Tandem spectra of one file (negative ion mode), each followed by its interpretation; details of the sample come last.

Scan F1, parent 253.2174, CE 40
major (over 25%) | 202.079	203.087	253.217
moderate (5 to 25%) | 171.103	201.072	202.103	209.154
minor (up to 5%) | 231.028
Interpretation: C16H29O2-; most likely C16H30O2 as [M-H]-. No structure assigned. Much of the strong signal is not assigned to this ion. Retention time: 0.9 min.

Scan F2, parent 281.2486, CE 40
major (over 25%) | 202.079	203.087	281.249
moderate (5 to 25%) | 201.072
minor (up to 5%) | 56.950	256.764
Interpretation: The ion is C18H33O2-. Much of the strong signal is not assigned to this ion. Retention time: 0.8 min.

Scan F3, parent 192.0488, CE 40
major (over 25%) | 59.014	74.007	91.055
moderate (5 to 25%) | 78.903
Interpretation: Tentative composition C10H10NOS-. The spectrum may be mixed. Retention time: 0.9 min.
Peaks:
m/z 74.007 C2H4NS- loss of C8H6O
m/z 91.055 C7H7- loss of C3H3NOS

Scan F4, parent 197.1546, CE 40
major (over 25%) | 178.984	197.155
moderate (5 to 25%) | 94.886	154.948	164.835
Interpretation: Tentative composition C12H21O2-. Retention time: 0.9 min.

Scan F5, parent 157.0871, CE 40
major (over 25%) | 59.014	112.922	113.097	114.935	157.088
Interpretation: C8H13O3-; most likely C8H14O3 as [M-H]-. No structure assigned. The spectrum may be mixed. Retention time: 0.8 min.
Peaks:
m/z 59.014 C2H3O2- loss of C6H10O
m/z 113.097 C7H13O- loss of CO2
m/z 157.088 C8H13O3- precursor

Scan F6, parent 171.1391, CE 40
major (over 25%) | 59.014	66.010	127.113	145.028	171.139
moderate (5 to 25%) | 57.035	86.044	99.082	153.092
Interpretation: C10H19O2-; most likely C10H20O2 as [M-H]-. No structure assigned. The spectrum may be mixed. Retention time: 0.8 min.
Peaks:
m/z 57.035 C3H5O- loss of C7H14O
m/z 59.014 C2H3O2- loss of C8H16
m/z 99.082 C6H11O- loss of C4H8O
m/z 127.113 C8H15O- loss of C2H4O
m/z 171.139 C10H19O2- precursor

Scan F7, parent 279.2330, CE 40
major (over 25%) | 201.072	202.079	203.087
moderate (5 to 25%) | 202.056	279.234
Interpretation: Tentative composition C18H31O2-. Much of the strong signal is not assigned to this ion. Retention time: 0.8 min.

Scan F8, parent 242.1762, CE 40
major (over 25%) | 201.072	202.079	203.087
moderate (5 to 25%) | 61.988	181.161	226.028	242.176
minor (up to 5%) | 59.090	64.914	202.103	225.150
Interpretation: The ion is C13H24NO3-. This scan alone may not settle the call. Much of the strong signal is not assigned to this ion. Retention time: 0.8 min.

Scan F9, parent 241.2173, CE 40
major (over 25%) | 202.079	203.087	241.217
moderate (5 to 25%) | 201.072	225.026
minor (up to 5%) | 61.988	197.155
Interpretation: The ion is C15H29O2-. Much of the strong signal is not assigned to this ion. The spectrum may be mixed. Retention time: 0.9 min.

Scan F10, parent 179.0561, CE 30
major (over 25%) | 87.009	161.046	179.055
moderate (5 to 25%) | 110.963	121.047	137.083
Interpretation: C6H11O6-; most likely C6H12O6 as [M-H]-. No structure assigned. Retention time: 0.8 min.
Peaks:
m/z 87.009 C3H3O3- loss of C3H8O3
m/z 161.046 C6H9O5- loss of H2O
m/z 179.055 C6H11O6- precursor
Possible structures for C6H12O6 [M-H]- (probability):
myo-Inositol, OC1C(O)C(O)C(O)C(O)C1O 30%
3-deoxy-arabino-hexonic acid, O=C(O)C(O)CC(O)C(O)CO 4%
none of these 66%

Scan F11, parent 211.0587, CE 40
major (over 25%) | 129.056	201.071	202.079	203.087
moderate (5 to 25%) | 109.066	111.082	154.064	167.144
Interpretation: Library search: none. Formula: undetermined. Small ions: 129.056 C6H9O3-, 111.082 C7H11O-, 109.066 C7H9O-. The spectrum may be mixed. Retention time: 0.8 min.

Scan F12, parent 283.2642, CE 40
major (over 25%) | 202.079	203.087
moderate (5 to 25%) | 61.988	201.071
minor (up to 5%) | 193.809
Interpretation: The ion is C18H35O2-. Much of the strong signal is not assigned to this ion. Retention time: 0.9 min.

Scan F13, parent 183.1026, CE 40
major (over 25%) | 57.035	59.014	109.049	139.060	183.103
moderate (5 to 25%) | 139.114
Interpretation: C10H15O3-; most likely C10H16O3 as [M-H]-. No structure assigned. The spectrum may be mixed. Retention time: 0.8 min.

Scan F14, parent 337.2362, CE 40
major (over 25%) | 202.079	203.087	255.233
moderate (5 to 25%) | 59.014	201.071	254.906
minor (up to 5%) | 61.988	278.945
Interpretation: Tentative composition C18H34NaO4-. This ion alone may not settle the call. Much of the strong signal is not assigned to this ion. Retention time: 0.8 min.

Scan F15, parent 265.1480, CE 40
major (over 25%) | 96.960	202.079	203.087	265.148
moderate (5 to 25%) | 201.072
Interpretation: The ion is C12H25O4S-. Much of the strong signal is not assigned to this ion. Retention time: 0.8 min.

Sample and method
MS platform: Thermo Orbitrap Exploris 120
This injection: run type: pooled QC; chromatography: HILIC; Atlantis Premier BEH Z-HILIC Column (2.1 × 100 mm, 1.7 μm); material: Tumor cells
Data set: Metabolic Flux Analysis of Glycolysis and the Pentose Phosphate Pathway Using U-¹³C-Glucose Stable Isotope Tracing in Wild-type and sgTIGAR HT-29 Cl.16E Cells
